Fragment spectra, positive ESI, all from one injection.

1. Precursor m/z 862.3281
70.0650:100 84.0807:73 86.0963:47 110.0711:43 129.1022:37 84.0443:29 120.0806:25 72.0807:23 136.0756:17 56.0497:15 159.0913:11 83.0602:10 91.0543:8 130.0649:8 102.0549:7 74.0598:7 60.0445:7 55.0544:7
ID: Fragments with one fitting formula: 159.0913 C10H11N2+, 130.0649 C9H8N+, 110.0711 C5H8N3+, 102.0549 C4H8NO2+, 91.0543 C7H7+, 86.0963 C5H12N+, 84.0807 C5H10N+, 84.0443 C4H6NO+, 83.0602 C4H7N2+, 74.0598 C3H8NO+, 72.0807 C4H10N+, 70.0650 C4H8N+, 60.0445 C2H6NO+, 56.0497 C3H6N+, 55.0544 C4H7+. Formula: undetermined. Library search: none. RT 287 s.

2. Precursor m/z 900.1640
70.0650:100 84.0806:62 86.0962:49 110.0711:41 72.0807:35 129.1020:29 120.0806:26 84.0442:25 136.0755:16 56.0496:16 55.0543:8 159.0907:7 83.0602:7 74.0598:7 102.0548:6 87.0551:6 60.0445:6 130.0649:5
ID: Fragments with one fitting formula: 130.0649 C9H8N+, 110.0711 C5H8N3+, 102.0548 C4H8NO2+, 87.0551 C3H7N2O+, 86.0962 C5H12N+, 84.0806 C5H10N+, 84.0442 C4H6NO+, 83.0602 C4H7N2+, 74.0598 C3H8NO+, 72.0807 C4H10N+, 70.0650 C4H8N+, 60.0445 C2H6NO+, 56.0496 C3H6N+, 55.0543 C4H7+. Formula: undetermined. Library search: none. RT 287 s.

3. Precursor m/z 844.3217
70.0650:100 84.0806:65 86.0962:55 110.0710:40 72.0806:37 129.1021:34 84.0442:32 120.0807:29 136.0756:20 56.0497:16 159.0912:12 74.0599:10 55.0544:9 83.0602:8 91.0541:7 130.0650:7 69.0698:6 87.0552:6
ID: Fragments with one fitting formula: 159.0912 C10H11N2+, 130.0650 C9H8N+, 110.0710 C5H8N3+, 91.0541 C7H7+, 87.0552 C3H7N2O+, 86.0962 C5H12N+, 84.0806 C5H10N+, 84.0442 C4H6NO+, 83.0602 C4H7N2+, 74.0599 C3H8NO+, 72.0806 C4H10N+, 70.0650 C4H8N+, 69.0698 C5H9+, 56.0497 C3H6N+, 55.0544 C4H7+. Formula: undetermined. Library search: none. RT 288 s.

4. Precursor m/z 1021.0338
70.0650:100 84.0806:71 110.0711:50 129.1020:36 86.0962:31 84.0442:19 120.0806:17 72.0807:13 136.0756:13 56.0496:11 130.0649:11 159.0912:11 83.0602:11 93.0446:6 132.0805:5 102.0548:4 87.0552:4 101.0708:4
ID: Fragments with one fitting formula: 159.0912 C10H11N2+, 132.0805 C9H10N+, 130.0649 C9H8N+, 110.0711 C5H8N3+, 93.0446 C5H5N2+, 86.0962 C5H12N+, 84.0806 C5H10N+, 84.0442 C4H6NO+, 83.0602 C4H7N2+, 72.0807 C4H10N+, 70.0650 C4H8N+, 56.0496 C3H6N+. Formula: undetermined. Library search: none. RT 288 s.

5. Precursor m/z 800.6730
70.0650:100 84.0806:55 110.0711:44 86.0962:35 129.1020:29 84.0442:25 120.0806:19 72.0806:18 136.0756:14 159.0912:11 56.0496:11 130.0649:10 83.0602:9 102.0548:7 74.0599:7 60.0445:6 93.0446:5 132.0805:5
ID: Fragments with one fitting formula: 159.0912 C10H11N2+, 132.0805 C9H10N+, 130.0649 C9H8N+, 110.0711 C5H8N3+, 102.0548 C4H8NO2+, 93.0446 C5H5N2+, 86.0962 C5H12N+, 84.0806 C5H10N+, 84.0442 C4H6NO+, 83.0602 C4H7N2+, 74.0599 C3H8NO+, 72.0806 C4H10N+, 70.0650 C4H8N+, 60.0445 C2H6NO+, 56.0496 C3H6N+. Formula: undetermined. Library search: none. RT 289 s.

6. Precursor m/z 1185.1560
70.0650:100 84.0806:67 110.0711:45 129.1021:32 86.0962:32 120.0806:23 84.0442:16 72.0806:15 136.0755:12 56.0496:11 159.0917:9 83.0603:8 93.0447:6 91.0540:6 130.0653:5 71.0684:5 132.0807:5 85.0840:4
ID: Fragments with one fitting formula: 159.0917 C10H11N2+, 130.0653 C9H8N+, 110.0711 C5H8N3+, 93.0447 C5H5N2+, 91.0540 C7H7+, 86.0962 C5H12N+, 84.0806 C5H10N+, 84.0442 C4H6NO+, 83.0603 C4H7N2+, 72.0806 C4H10N+, 70.0650 C4H8N+, 56.0496 C3H6N+. Formula: undetermined. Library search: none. RT 289 s.

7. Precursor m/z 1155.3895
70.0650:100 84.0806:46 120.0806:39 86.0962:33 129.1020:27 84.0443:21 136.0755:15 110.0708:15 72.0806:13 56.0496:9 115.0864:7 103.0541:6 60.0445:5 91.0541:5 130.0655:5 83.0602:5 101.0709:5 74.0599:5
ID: Fragments with one fitting formula: 115.0864 C5H11N2O+, 110.0708 C5H8N3+, 103.0541 C8H7+, 91.0541 C7H7+, 86.0962 C5H12N+, 84.0806 C5H10N+, 84.0443 C4H6NO+, 72.0806 C4H10N+, 70.0650 C4H8N+, 60.0445 C2H6NO+, 56.0496 C3H6N+. Formula: undetermined. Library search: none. RT 290 s.

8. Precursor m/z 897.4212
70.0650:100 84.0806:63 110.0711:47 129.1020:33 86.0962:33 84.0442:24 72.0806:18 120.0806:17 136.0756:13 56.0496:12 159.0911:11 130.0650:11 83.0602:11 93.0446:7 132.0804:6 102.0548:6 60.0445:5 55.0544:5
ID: Fragments with one fitting formula: 159.0911 C10H11N2+, 132.0804 C9H10N+, 130.0650 C9H8N+, 110.0711 C5H8N3+, 102.0548 C4H8NO2+, 93.0446 C5H5N2+, 86.0962 C5H12N+, 84.0806 C5H10N+, 84.0442 C4H6NO+, 83.0602 C4H7N2+, 72.0806 C4H10N+, 70.0650 C4H8N+, 56.0496 C3H6N+. Formula: undetermined. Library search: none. RT 290 s.

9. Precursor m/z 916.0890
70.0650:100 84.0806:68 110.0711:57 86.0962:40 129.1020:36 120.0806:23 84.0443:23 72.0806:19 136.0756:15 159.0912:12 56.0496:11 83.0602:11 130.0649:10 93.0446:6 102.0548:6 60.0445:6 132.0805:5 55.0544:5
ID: Fragments with one fitting formula: 159.0912 C10H11N2+, 132.0805 C9H10N+, 130.0649 C9H8N+, 110.0711 C5H8N3+, 102.0548 C4H8NO2+, 93.0446 C5H5N2+, 86.0962 C5H12N+, 84.0806 C5H10N+, 84.0443 C4H6NO+, 83.0602 C4H7N2+, 72.0806 C4H10N+, 70.0650 C4H8N+, 60.0445 C2H6NO+, 56.0496 C3H6N+. Formula: undetermined. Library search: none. RT 290 s.

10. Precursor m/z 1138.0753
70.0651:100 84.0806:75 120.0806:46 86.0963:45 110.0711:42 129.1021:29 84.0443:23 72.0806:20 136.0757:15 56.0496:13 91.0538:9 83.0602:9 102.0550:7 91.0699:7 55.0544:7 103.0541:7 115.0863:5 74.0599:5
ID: Fragments with one fitting formula: 115.0863 C5H11N2O+, 110.0711 C5H8N3+, 103.0541 C8H7+, 102.0550 C4H8NO2+, 91.0538 C7H7+, 86.0963 C5H12N+, 84.0806 C5H10N+, 84.0443 C4H6NO+, 83.0602 C4H7N2+, 74.0599 C3H8NO+, 72.0806 C4H10N+, 70.0651 C4H8N+, 56.0496 C3H6N+, 55.0544 C4H7+. Formula: undetermined. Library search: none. RT 291 s.

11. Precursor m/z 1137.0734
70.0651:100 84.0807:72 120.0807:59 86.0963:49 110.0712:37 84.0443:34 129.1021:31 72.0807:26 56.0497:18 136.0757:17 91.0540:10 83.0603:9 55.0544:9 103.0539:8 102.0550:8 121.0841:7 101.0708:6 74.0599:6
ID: Fragments with one fitting formula: 110.0712 C5H8N3+, 103.0539 C8H7+, 102.0550 C4H8NO2+, 101.0708 C4H9N2O+, 91.0540 C7H7+, 86.0963 C5H12N+, 84.0807 C5H10N+, 84.0443 C4H6NO+, 83.0603 C4H7N2+, 74.0599 C3H8NO+, 72.0807 C4H10N+, 70.0651 C4H8N+, 56.0497 C3H6N+, 55.0544 C4H7+. Formula: undetermined. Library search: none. RT 291 s.

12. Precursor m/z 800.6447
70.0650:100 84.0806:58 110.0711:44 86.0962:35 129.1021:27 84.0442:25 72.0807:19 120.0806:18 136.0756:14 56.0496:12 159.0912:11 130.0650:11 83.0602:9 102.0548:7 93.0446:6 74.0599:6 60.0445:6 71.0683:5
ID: Fragments with one fitting formula: 159.0912 C10H11N2+, 130.0650 C9H8N+, 110.0711 C5H8N3+, 102.0548 C4H8NO2+, 93.0446 C5H5N2+, 86.0962 C5H12N+, 84.0806 C5H10N+, 84.0442 C4H6NO+, 83.0602 C4H7N2+, 74.0599 C3H8NO+, 72.0807 C4H10N+, 70.0650 C4H8N+, 60.0445 C2H6NO+, 56.0496 C3H6N+. Formula: undetermined. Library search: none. RT 291 s.

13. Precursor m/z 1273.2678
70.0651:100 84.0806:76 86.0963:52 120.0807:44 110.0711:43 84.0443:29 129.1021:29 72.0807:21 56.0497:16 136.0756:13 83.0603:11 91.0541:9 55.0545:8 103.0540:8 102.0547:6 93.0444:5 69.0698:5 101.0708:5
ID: Fragments with one fitting formula: 110.0711 C5H8N3+, 103.0540 C8H7+, 102.0547 C4H8NO2+, 93.0444 C5H5N2+, 91.0541 C7H7+, 86.0963 C5H12N+, 84.0806 C5H10N+, 84.0443 C4H6NO+, 83.0603 C4H7N2+, 72.0807 C4H10N+, 70.0651 C4H8N+, 56.0497 C3H6N+, 55.0545 C4H7+. Formula: undetermined. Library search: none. RT 292 s.

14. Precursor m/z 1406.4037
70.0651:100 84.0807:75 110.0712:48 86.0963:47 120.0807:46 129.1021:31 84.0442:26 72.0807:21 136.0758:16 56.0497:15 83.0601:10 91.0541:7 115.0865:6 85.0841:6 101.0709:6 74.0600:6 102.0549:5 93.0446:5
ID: Fragments with one fitting formula: 115.0865 C5H11N2O+, 110.0712 C5H8N3+, 102.0549 C4H8NO2+, 101.0709 C4H9N2O+, 93.0446 C5H5N2+, 91.0541 C7H7+, 86.0963 C5H12N+, 84.0807 C5H10N+, 84.0442 C4H6NO+, 83.0601 C4H7N2+, 74.0600 C3H8NO+, 72.0807 C4H10N+, 70.0651 C4H8N+, 56.0497 C3H6N+. Formula: undetermined. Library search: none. RT 292 s.

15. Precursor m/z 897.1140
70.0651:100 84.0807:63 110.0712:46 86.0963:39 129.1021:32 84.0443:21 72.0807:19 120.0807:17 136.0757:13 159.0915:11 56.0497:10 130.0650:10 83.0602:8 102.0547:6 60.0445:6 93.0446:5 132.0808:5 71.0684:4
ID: Fragments with one fitting formula: 159.0915 C10H11N2+, 130.0650 C9H8N+, 110.0712 C5H8N3+, 102.0547 C4H8NO2+, 93.0446 C5H5N2+, 86.0963 C5H12N+, 84.0807 C5H10N+, 84.0443 C4H6NO+, 83.0602 C4H7N2+, 72.0807 C4H10N+, 70.0651 C4H8N+, 60.0445 C2H6NO+, 56.0497 C3H6N+. Formula: undetermined. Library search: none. RT 293 s.

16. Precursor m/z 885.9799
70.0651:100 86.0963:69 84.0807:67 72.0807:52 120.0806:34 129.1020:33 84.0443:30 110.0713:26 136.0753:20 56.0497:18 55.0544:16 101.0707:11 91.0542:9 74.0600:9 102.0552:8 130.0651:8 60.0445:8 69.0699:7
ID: Fragments with one fitting formula: 130.0651 C9H8N+, 110.0713 C5H8N3+, 102.0552 C4H8NO2+, 101.0707 C4H9N2O+, 91.0542 C7H7+, 86.0963 C5H12N+, 84.0807 C5H10N+, 84.0443 C4H6NO+, 74.0600 C3H8NO+, 72.0807 C4H10N+, 70.0651 C4H8N+, 69.0699 C5H9+, 60.0445 C2H6NO+, 56.0497 C3H6N+, 55.0544 C4H7+. Formula: undetermined. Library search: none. RT 294 s.

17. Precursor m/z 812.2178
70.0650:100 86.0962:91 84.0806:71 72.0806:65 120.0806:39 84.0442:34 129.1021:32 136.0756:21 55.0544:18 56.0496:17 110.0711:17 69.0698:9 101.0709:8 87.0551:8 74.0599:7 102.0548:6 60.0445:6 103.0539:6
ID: Fragments with one fitting formula: 110.0711 C5H8N3+, 103.0539 C8H7+, 102.0548 C4H8NO2+, 101.0709 C4H9N2O+, 87.0551 C3H7N2O+, 86.0962 C5H12N+, 84.0806 C5H10N+, 84.0442 C4H6NO+, 74.0599 C3H8NO+, 72.0806 C4H10N+, 70.0650 C4H8N+, 69.0698 C5H9+, 60.0445 C2H6NO+, 56.0496 C3H6N+, 55.0544 C4H7+. Formula: undetermined. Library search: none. RT 294 s.

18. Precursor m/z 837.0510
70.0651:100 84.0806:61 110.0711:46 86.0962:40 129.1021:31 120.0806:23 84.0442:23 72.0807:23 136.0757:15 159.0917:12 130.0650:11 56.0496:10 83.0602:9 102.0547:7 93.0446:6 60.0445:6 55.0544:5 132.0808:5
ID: Fragments with one fitting formula: 159.0917 C10H11N2+, 130.0650 C9H8N+, 110.0711 C5H8N3+, 102.0547 C4H8NO2+, 93.0446 C5H5N2+, 86.0962 C5H12N+, 84.0806 C5H10N+, 84.0442 C4H6NO+, 83.0602 C4H7N2+, 72.0807 C4H10N+, 70.0651 C4H8N+, 60.0445 C2H6NO+, 56.0496 C3H6N+, 55.0544 C4H7+. Formula: undetermined. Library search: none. RT 295 s.

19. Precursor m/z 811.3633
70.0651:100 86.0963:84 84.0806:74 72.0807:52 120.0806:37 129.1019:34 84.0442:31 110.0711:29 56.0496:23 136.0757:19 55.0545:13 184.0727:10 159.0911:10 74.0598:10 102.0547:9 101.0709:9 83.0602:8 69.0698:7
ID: Fragments with one fitting formula: 159.0911 C10H11N2+, 110.0711 C5H8N3+, 102.0547 C4H8NO2+, 101.0709 C4H9N2O+, 86.0963 C5H12N+, 84.0806 C5H10N+, 84.0442 C4H6NO+, 83.0602 C4H7N2+, 74.0598 C3H8NO+, 72.0807 C4H10N+, 70.0651 C4H8N+, 69.0698 C5H9+, 56.0496 C3H6N+, 55.0545 C4H7+. Formula: undetermined. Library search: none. RT 296 s.

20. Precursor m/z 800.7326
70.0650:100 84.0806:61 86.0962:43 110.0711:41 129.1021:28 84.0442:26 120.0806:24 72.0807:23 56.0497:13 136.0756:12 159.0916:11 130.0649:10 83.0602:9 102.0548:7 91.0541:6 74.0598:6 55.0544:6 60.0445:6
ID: Fragments with one fitting formula: 159.0916 C10H11N2+, 130.0649 C9H8N+, 110.0711 C5H8N3+, 102.0548 C4H8NO2+, 91.0541 C7H7+, 86.0962 C5H12N+, 84.0806 C5H10N+, 84.0442 C4H6NO+, 83.0602 C4H7N2+, 74.0598 C3H8NO+, 72.0807 C4H10N+, 70.0650 C4H8N+, 60.0445 C2H6NO+, 56.0497 C3H6N+, 55.0544 C4H7+. Formula: undetermined. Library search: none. RT 297 s.

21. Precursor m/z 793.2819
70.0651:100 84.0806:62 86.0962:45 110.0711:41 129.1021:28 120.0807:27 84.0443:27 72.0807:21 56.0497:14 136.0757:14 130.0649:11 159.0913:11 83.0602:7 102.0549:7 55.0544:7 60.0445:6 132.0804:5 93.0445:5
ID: Fragments with one fitting formula: 159.0913 C10H11N2+, 130.0649 C9H8N+, 110.0711 C5H8N3+, 102.0549 C4H8NO2+, 86.0962 C5H12N+, 84.0806 C5H10N+, 84.0443 C4H6NO+, 83.0602 C4H7N2+, 72.0807 C4H10N+, 70.0651 C4H8N+, 60.0445 C2H6NO+, 56.0497 C3H6N+, 55.0544 C4H7+. Formula: undetermined. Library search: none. RT 297 s.

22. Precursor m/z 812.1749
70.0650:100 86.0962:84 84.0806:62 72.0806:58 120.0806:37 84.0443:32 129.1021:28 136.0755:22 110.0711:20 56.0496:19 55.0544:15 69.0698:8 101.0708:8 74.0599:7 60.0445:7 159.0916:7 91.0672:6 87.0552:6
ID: Fragments with one fitting formula: 159.0916 C10H11N2+, 110.0711 C5H8N3+, 101.0708 C4H9N2O+, 87.0552 C3H7N2O+, 86.0962 C5H12N+, 84.0806 C5H10N+, 84.0443 C4H6NO+, 74.0599 C3H8NO+, 72.0806 C4H10N+, 70.0650 C4H8N+, 69.0698 C5H9+, 60.0445 C2H6NO+, 56.0496 C3H6N+, 55.0544 C4H7+. Formula: undetermined. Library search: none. RT 297 s.

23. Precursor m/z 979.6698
70.0650:100[C4H8N+] 86.0962:71[C5H12N+] 84.0806:58[C5H10N+] 136.0755:36 120.0806:34 110.0711:30 84.0442:30[C4H6NO+] 129.1020:28 72.0806:26[C4H10N+] 56.0496:15[C3H6N+] 159.0913:13[C10H11N2+] 101.0707:10[C4H9N2O+] 74.0598:7[C3H8NO+] 87.0550:6[C3H7N2O+] 55.0544:6[C4H7+] 130.0649:6[C9H8N+] 88.0391:6[C3H6NO2+] 132.0807:6[C9H10N+]
ID: Tentatively the lipid CAR 18:1;O4 (C25H47NO8, [2M+H]+). This ion alone may not settle the call. (p = 0.60). RT 298 s.

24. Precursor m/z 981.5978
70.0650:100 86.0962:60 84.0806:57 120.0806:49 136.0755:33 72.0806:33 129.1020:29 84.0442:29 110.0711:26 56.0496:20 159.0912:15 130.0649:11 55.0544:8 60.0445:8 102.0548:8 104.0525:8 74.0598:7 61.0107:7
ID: Fragments with one fitting formula: 159.0912 C10H11N2+, 130.0649 C9H8N+, 110.0711 C5H8N3+, 102.0548 C4H8NO2+, 86.0962 C5H12N+, 84.0806 C5H10N+, 84.0442 C4H6NO+, 74.0598 C3H8NO+, 72.0806 C4H10N+, 70.0650 C4H8N+, 60.0445 C2H6NO+, 56.0496 C3H6N+, 55.0544 C4H7+. Formula: undetermined. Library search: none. RT 298 s.

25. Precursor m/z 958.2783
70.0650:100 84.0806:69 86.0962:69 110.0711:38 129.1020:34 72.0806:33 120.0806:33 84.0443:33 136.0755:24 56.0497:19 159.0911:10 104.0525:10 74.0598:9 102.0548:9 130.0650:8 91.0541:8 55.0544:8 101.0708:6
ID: Fragments with one fitting formula: 159.0911 C10H11N2+, 130.0650 C9H8N+, 110.0711 C5H8N3+, 102.0548 C4H8NO2+, 101.0708 C4H9N2O+, 91.0541 C7H7+, 86.0962 C5H12N+, 84.0806 C5H10N+, 84.0443 C4H6NO+, 74.0598 C3H8NO+, 72.0806 C4H10N+, 70.0650 C4H8N+, 56.0497 C3H6N+, 55.0544 C4H7+. Formula: undetermined. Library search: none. RT 299 s.

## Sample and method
Organism or sample type: Mus musculus
Instrument: Q Exactive
Sample metadata: extract: 70% methanol; material: liver
Title: BAAT knockout mouse metabolome
MassIVE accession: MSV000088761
